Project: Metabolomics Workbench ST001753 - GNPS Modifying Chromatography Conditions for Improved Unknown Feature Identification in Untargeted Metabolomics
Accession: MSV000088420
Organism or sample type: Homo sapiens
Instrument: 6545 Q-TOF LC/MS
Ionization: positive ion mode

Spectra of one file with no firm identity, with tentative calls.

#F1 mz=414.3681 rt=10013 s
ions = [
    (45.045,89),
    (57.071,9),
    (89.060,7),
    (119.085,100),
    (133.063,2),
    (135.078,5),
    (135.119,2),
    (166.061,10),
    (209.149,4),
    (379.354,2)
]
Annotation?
Ranked ion formulas (unconfirmed): C23H48N3O3+ 0.62. If right, neutral C23H47N3O3, [M+H]+. If C23H48N3O3+: assigned ions: 119.085 C9H11+, 57.071 C4H9+.

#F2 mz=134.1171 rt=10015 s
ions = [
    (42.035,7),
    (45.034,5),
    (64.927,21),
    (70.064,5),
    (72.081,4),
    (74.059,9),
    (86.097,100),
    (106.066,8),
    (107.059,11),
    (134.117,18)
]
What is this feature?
C6H16NO2+; most likely C6H15NO2 as [M+H]+. No structure assigned. A better scan would help confirm this. Estimated probability 0.89.
Peaks:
- 134.117 C6H16NO2+ (precursor)
- 86.097 C5H12N+ loss of CH4O2
- 74.059 C3H8NO+ loss of C3H8O
- 72.081 C4H10N+ loss of C2H6O2
- 70.064 C4H8N+ loss of C2H8O2
- 45.034 C2H5O+ loss of C4H11NO

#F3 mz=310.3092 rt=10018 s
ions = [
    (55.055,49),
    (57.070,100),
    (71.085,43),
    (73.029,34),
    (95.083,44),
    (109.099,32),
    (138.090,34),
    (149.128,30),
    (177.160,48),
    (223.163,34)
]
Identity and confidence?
The ion is C20H40NO+. Some main peaks are unassigned, so the spectrum may be mixed.

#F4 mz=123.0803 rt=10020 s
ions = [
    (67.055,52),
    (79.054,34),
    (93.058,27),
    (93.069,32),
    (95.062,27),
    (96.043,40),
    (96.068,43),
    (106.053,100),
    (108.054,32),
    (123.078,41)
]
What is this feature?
Best ion formula, uncertain: C8H11O+.

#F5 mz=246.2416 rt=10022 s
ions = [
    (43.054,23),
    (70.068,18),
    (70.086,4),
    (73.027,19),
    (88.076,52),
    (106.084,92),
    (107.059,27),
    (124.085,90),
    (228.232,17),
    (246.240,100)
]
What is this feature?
Mass differences fit H2O to 228.232. Fragments with one fitting formula: 88.076 C4H10NO+, 43.054 C3H7+.

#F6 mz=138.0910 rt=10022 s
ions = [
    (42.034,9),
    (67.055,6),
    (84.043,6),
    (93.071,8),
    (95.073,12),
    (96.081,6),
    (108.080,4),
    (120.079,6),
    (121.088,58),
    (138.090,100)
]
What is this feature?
C8H12NO+; most likely C8H11NO as [M+H]+. No structure assigned. Estimated probability 0.73.
Possible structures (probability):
- 2,4,6-Trimethylpyridine 1-oxide, Cc1cc(C)[n+]([O-])c(C)c1 as [M+H]+: 25%
- 1-hydroxy-2,4,5-trimethylpyridin-1-ium, Cc1cc(C)[n+](O)cc1C as [M]+: 13%
- 1-hydroxy-2,3,6-trimethylpyridin-1-ium, Cc1ccc(C)[n+](O)c1C as [M]+: 9%
- 1-hydroxy-2,3,4-trimethylpyridin-1-ium, Cc1cc[n+](O)c(C)c1C as [M]+: 7%
- 2,3,5-trimethyl-1-oxidopyridin-1-ium, Cc1cc(C)c(C)[n+]([O-])c1 as [M+H]+: 4%
- something else: 42%
Peaks:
- 138.090 C8H12NO+ (precursor)
- 121.088 C8H11N+•
- 108.080 C7H10N+ loss of CH2O
- 96.081 C6H10N+ loss of C2H2O
- 42.034 C2H4N+ loss of C6H8O

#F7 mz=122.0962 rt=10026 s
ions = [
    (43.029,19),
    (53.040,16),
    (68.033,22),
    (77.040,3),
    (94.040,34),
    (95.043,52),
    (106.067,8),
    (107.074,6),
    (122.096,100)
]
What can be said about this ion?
Best ion formula, uncertain: C8H12N+. The call may need more than this one scan.

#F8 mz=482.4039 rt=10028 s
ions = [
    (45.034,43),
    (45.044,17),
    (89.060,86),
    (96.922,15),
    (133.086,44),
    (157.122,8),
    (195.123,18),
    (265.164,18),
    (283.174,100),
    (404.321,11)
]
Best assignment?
C25H56NO7+; most likely C25H52O7 as [M+NH4]+. No structure assigned. Class: Organooxygen compounds. Estimated probability 0.82.
Possible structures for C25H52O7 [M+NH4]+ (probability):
- CCCCCCCCCCCCCOCCOCCOCCOCCOCCOCCO: 12%
- CCCCCCCCCCCC(C)OCCOCCOCCOCCOCCOCCO (in silico): 7%
- something else: 81%
Peaks:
- 283.174 C12H27O7+
- 265.164 C12H25O6+
- 195.123 C8H19O5+
- 157.122 C9H17O2+
- 45.034 C2H5O+
